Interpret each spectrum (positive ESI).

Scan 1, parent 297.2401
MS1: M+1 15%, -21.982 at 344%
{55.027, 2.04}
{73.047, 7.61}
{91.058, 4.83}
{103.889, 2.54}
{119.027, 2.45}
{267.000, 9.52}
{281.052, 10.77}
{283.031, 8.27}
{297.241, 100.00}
The ion is C16H34NaO3+. Another ion of the same compound would help confirm this. tR 5.1 min. CE 35.

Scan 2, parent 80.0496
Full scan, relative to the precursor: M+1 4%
{53.039, 7.57} C4H5+ loss of HCN
{63.998, 6.89}
{80.050, 100.00} precursor
Tentative composition C5H6N+. Estimated probability 0.87. tR 5.1 min. CE 35.

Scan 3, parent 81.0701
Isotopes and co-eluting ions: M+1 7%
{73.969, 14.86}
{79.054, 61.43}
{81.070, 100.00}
The ion is C6H9+. This scan alone may not settle the call. tR 5.1 min. CE 35.

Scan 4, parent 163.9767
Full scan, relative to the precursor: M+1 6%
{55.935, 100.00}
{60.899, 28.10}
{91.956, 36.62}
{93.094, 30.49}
Reads as inorganic or metal-containing ion. Estimated probability 0.65. tR 5.2 min. CE 35.

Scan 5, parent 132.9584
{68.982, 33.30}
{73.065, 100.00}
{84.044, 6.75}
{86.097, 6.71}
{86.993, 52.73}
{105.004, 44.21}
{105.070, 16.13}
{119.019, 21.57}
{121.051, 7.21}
No annotation. The spectrum may be mixed. tR 5.1 min. CE 35.

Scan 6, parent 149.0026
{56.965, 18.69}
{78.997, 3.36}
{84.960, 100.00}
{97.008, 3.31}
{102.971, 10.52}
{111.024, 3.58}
Probably not a sample metabolite as such: calcium adduct ion, CaC5H5N2O+. Estimated probability 0.70. The spectrum may be mixed. tR 5.2 min. CE 35.

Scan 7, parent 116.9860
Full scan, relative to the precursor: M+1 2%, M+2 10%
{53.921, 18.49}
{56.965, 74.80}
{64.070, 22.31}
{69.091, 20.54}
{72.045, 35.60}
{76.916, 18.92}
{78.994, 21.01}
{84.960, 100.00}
Reads as inorganic or metal-containing ion. This scan alone may not settle the call. Estimated probability 0.78. tR 5.1 min. CE 35.

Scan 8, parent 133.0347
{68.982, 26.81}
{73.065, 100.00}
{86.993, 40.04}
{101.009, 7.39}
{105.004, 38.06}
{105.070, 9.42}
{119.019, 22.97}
Probably not a sample metabolite as such: magnesium adduct ion, MgC3H9O4+. Estimated probability 0.97. The spectrum may be mixed. tR 5.1 min. CE 35.

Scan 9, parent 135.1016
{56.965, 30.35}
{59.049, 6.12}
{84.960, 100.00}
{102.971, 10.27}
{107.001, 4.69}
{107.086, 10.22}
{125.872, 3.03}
Tentative composition C6H15O3+. Some main peaks are unassigned, so the spectrum may be mixed. The spectrum may be mixed. tR 5.2 min. CE 35.

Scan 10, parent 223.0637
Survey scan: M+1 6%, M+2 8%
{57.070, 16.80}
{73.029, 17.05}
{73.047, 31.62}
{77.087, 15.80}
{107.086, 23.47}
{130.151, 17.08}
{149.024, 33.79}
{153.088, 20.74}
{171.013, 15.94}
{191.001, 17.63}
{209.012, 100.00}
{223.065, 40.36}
Small ions: 107.086 C8H11+, 73.029 C3H5O2+, 57.070 C4H9+. tR 5.1 min. CE 35.

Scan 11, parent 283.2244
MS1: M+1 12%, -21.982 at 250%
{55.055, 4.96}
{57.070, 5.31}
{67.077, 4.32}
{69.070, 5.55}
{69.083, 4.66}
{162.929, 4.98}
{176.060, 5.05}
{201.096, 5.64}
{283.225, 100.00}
The ion is C15H32NaO3+. Another ion of the same compound would help confirm this. tR 5.1 min. CE 35.

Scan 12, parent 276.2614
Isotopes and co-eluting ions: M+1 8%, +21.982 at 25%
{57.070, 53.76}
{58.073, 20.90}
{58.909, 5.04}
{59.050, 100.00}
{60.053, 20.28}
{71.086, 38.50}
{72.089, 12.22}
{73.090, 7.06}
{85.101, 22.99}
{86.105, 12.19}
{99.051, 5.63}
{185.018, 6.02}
Ion C16H35O3+, likely [M+H]+ of C16H34O3; structure open. The selected precursor is its M+1 isotope peak. Estimated probability 0.92. tR 5.2 min. CE 35.

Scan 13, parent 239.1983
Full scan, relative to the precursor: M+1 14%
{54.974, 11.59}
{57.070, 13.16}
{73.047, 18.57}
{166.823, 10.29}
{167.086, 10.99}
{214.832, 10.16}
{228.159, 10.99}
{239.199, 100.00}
The ion is C13H28NaO2+. Another ion of the same compound would help confirm this. tR 5.1 min. CE 35.

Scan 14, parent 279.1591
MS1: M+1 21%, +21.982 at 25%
{57.070, 10.07} C4H9+
{59.049, 3.86}
{121.029, 5.97} C7H5O2+ loss of C9H18O2
{149.024, 100.00} C8H5O3+ loss of C8H18O
{201.047, 4.27}
{219.058, 6.80}
[M+H]+ of C16H22O4; probably Dibutyl phthalate, CCCCOC(=O)c1ccccc1C(=O)OCCCC or a near isomer. Class: Benzene and substituted derivatives. Estimated probability 0.81. tR 5.2 min. CE 35.
Candidates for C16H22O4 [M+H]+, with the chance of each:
Dibutyl phthalate, CCCCOC(=O)c1ccccc1C(=O)OCCCC 0.81
Diisobutyl phthalate, CC(C)COC(=O)c1ccccc1C(=O)OCC(C)C 0.06
not listed 0.13

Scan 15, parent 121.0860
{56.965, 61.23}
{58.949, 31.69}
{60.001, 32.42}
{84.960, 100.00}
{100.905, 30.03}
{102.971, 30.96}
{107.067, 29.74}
Tentative composition C5H13O3+. This scan alone may not settle the call. Some main peaks are unassigned, so the spectrum may be mixed. The spectrum may be mixed. tR 5.2 min. CE 35.

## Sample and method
Species: Vibrio cholerae
MS platform: Thermo Fusion Orbitrap
Study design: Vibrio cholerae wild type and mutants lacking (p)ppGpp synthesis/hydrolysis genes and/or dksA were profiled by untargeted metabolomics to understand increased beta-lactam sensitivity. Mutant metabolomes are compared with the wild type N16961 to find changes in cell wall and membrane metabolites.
Method: rp pos
Material: bacterial cells
Strain: N16961 background
This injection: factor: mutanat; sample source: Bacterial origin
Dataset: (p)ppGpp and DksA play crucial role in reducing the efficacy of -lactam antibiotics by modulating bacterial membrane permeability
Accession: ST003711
